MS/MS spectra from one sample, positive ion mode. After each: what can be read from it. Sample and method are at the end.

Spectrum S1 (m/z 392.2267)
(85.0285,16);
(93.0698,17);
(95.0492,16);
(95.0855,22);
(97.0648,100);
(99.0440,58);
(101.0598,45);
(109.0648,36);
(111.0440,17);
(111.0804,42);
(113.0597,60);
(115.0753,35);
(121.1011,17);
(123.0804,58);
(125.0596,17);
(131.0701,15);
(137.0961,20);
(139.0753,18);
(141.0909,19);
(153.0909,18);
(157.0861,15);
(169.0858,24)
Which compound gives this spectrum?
Best ion formula, uncertain: C18H34NO8+. (p = 0.55). Eluted at 3.8 min.
Annotated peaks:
85.0285 C4H5O2+
93.0698 C7H9+
95.0492 C6H7O+
95.0855 C7H11+
97.0648 C6H9O+
99.0440 C5H7O2+
101.0598 C5H9O2+
109.0648 C7H9O+
111.0440 C6H7O2+
111.0804 C7H11O+
113.0597 C6H9O2+
115.0753 C6H11O2+
157.0861 C8H13O3+

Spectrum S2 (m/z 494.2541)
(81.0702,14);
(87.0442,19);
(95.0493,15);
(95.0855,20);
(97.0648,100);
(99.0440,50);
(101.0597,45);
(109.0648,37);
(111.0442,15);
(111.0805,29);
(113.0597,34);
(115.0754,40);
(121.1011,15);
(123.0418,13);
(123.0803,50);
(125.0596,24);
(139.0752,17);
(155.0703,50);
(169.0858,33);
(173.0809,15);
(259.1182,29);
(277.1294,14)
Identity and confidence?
Tentative formulas, best first: C29H36NO6+, score 0.84. If C29H36NO6+: peaks explained: 259.1182 C12H19O6+, 173.0809 C8H13O4+, 155.0703 C8H11O3+, 115.0754 C6H11O2+, 113.0597 C6H9O2+, 111.0805 C7H11O+, 111.0442 C6H7O2+, 109.0648 C7H9O+, 101.0597 C5H9O2+, 99.0440 C5H7O2+, 97.0648 C6H9O+, 95.0855 C7H11+, 95.0493 C6H7O+, 87.0442 C4H7O2+, 81.0702 C6H9+. Eluted at 3.8 min.

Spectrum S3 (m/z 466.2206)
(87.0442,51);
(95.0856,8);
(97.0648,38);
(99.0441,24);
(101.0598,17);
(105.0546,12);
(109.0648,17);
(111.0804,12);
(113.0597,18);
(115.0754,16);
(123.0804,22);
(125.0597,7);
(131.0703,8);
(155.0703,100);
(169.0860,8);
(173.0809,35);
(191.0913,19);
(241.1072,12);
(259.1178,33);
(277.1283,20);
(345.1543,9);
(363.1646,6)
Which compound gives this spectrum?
Small ions: 173.0809 C8H13O4+, 155.0703 C8H11O3+, 115.0754 C6H11O2+, 113.0597 C6H9O2+, 111.0804 C7H11O+, 109.0648 C7H9O+, 105.0546 C4H9O3+, 101.0598 C5H9O2+, 99.0441 C5H7O2+, 97.0648 C6H9O+, 95.0856 C7H11+, 87.0442 C4H7O2+. Tentative formulas, best first: C20H37NO9P+, score 0.37. Eluted at 3.8 min.

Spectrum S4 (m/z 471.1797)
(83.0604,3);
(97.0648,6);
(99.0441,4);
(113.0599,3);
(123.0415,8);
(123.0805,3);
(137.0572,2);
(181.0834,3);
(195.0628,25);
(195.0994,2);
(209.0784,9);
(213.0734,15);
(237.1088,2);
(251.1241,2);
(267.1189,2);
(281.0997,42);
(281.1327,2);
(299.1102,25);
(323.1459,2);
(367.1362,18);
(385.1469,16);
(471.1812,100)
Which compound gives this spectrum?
Small ions: 113.0599 C6H9O2+, 99.0441 C5H7O2+, 97.0648 C6H9O+, 83.0604 C4H7N2+. Eluted at 3.8 min.

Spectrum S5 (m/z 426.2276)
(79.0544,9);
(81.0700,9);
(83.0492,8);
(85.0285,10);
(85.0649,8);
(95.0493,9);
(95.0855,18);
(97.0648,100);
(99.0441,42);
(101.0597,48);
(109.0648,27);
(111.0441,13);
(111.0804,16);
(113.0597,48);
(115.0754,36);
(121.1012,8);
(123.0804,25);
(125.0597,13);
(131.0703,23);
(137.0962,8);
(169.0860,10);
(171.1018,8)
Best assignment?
Tentative formulas, best first: C25H32NO5+, score 0.90. If C25H32NO5+: fragments: 171.1018 C9H15O3+, 115.0754 C6H11O2+, 113.0597 C6H9O2+, 111.0804 C7H11O+, 111.0441 C6H7O2+, 109.0648 C7H9O+, 101.0597 C5H9O2+, 99.0441 C5H7O2+, 97.0648 C6H9O+, 95.0855 C7H11+, 95.0493 C6H7O+, 85.0649 C5H9O+, 85.0285 C4H5O2+, 83.0492 C5H7O+, 81.0700 C6H9+, 79.0544 C6H7+. Eluted at 3.8 min.

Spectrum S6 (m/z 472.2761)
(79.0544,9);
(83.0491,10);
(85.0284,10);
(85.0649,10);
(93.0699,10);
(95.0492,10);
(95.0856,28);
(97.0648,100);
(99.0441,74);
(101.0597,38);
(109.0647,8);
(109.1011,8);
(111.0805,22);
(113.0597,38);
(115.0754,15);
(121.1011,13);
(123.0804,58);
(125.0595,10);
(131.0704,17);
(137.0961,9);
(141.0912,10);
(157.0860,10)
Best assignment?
Tentative formulas, best first: C20H42NO11+, score 0.59. The first would be C20H38O11 as [M+NH4]+. If C20H42NO11+: fragment formulas: 157.0860 C8H13O3+, 115.0754 C6H11O2+, 113.0597 C6H9O2+, 111.0805 C7H11O+, 109.1011 C8H13+, 109.0647 C7H9O+, 101.0597 C5H9O2+, 99.0441 C5H7O2+, 97.0648 C6H9O+, 95.0856 C7H11+, 95.0492 C6H7O+, 93.0699 C7H9+, 85.0649 C5H9O+, 85.0284 C4H5O2+, 83.0491 C5H7O+, 79.0544 C6H7+. Eluted at 3.8 min.

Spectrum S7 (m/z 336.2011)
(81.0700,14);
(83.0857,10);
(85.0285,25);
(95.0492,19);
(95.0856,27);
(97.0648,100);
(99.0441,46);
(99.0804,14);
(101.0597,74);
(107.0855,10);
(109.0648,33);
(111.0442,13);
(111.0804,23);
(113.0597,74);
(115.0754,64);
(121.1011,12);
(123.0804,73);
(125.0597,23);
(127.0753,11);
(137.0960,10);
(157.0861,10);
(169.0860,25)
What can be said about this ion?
Best ion formula, uncertain: C15H30NO7+. Another ion of the same compound would help confirm this. (p = 0.88). Eluted at 3.9 min.
Annotated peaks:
81.0700 C6H9+
83.0857 C6H11+
85.0285 C4H5O2+
95.0492 C6H7O+
95.0856 C7H11+
97.0648 C6H9O+
99.0441 C5H7O2+
99.0804 C6H11O+
101.0597 C5H9O2+
107.0855 C8H11+
109.0648 C7H9O+
111.0442 C6H7O2+
111.0804 C7H11O+
113.0597 C6H9O2+
115.0754 C6H11O2+
157.0861 C8H13O3+ (loss of C7H17NO4)

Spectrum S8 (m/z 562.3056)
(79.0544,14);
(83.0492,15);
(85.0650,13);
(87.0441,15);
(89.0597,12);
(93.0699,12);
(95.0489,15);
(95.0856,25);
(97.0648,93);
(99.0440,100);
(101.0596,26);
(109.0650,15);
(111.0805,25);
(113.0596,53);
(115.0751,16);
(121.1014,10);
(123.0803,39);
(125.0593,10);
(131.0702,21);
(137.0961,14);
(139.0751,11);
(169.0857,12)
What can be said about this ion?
Small ions: 115.0751 C6H11O2+, 113.0596 C6H9O2+, 111.0805 C7H11O+, 109.0650 C7H9O+, 101.0596 C5H9O2+, 99.0440 C5H7O2+, 97.0648 C6H9O+, 95.0856 C7H11+, 95.0489 C6H7O+, 93.0699 C7H9+, 89.0597 C4H9O2+, 87.0441 C4H7O2+, 85.0650 C5H9O+, 83.0492 C5H7O+, 79.0544 C6H7+. Tentative formulas, best first: C27H48NO9S+, score 0.39. Eluted at 3.9 min.

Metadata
MS platform: Q Exactive
Run type: blank
Method: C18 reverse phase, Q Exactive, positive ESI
Dataset: Lab ETNP 2017 and 2018
Accession: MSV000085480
